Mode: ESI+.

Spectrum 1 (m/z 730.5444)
186.0750 33 C8H12NO4+
187.0758 3
204.0859 100 C8H14NO5+
205.0885 11
245.2313 2
299.2620 2
306.2794 4 C20H36NO+
337.2768 3
589.5187 24 C38H69O4+
590.5202 9
591.5338 4
728.3876 3
728.6124 2
-> Best ion formula, uncertain: C40H76NO10+. Another ion of the same compound would help confirm this. (p = 0.64). It comes off at 10.1 min.

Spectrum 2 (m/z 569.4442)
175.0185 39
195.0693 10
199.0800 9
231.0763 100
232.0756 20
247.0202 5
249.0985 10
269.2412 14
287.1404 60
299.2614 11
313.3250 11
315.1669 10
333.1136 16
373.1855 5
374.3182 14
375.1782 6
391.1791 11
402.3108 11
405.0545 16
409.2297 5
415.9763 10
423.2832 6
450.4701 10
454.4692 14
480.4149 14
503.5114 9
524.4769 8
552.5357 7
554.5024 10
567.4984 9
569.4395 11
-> Ranked ion formulas (unconfirmed): C32H62N2O4P+ 0.29. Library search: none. It comes off at 11.2 min.

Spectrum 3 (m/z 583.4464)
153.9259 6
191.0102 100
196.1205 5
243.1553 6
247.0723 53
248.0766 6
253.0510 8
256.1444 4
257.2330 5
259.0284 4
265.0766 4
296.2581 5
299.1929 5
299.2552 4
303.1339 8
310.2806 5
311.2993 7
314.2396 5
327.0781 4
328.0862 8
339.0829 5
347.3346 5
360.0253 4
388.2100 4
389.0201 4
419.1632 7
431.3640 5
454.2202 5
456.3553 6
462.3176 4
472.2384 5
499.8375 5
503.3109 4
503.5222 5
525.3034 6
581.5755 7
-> Best ion formula, uncertain: C36H59N2O4+. It comes off at 10.4 min.

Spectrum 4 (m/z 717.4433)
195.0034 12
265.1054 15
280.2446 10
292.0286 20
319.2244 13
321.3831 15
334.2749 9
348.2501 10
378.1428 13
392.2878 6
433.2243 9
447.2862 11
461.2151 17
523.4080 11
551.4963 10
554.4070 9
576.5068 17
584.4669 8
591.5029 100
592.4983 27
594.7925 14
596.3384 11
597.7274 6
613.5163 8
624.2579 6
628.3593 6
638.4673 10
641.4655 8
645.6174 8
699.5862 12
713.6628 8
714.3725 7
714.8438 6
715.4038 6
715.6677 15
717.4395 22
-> Best ion formula, uncertain: C39H67NaO8P+. Another ion of the same compound would help confirm this. It comes off at 11.9 min.

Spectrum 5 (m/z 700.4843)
207.2176 15
215.1668 13 C15H21N+•
299.0610 9
321.2357 9
324.2583 9
355.0696 25
359.0236 9
366.3170 8 C26H40N+
419.2185 15
427.3747 14
439.2875 8
447.2856 9
449.2259 8 C19H39NaO8P+
475.4670 10
479.9955 11
481.0143 10
487.4807 10
523.4726 92 C33H63O4+
524.4694 20
525.4865 16 C33H65O4+
530.4666 8
538.3997 11 C29H58NNaO4P+
545.4501 100
546.4616 36
577.5226 26
598.4799 10
600.4932 10
615.5941 12
633.3840 8
637.5501 8
643.4173 22
644.4393 13
670.4586 8
698.4564 37
698.5546 18
698.6652 32
-> Best ion formula, uncertain: C36H72NNaO8P+. This scan alone may not settle the call. (p = 0.70). It comes off at 12.0 min.

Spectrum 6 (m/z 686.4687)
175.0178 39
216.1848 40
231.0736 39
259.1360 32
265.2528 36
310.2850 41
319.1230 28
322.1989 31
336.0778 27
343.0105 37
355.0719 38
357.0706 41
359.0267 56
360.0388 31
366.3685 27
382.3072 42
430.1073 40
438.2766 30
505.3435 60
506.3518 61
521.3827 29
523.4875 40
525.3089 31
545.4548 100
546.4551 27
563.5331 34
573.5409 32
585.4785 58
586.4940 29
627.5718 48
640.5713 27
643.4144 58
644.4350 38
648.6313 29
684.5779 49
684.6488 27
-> Best ion formula, uncertain: C34H64N5O9+. This scan alone may not settle the call. It comes off at 11.8 min.

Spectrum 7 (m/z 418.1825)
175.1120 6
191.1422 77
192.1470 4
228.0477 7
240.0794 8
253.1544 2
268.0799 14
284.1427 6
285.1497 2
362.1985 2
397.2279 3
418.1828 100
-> Ranked ion formulas (unconfirmed): C18H32N3O4S2+ 0.11. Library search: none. It comes off at 8.1 min.

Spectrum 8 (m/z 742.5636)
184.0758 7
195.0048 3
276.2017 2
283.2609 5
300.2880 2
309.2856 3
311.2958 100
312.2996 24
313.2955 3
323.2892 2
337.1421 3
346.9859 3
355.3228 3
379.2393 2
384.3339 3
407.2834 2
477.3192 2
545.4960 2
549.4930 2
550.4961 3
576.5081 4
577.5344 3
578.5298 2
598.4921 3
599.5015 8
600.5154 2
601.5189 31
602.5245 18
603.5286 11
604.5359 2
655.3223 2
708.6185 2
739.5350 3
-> Best ion formula, uncertain: C38H80NO12+. This scan alone may not settle the call. It comes off at 9.0 min.

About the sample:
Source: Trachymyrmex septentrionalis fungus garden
Acquired on: maXis
Run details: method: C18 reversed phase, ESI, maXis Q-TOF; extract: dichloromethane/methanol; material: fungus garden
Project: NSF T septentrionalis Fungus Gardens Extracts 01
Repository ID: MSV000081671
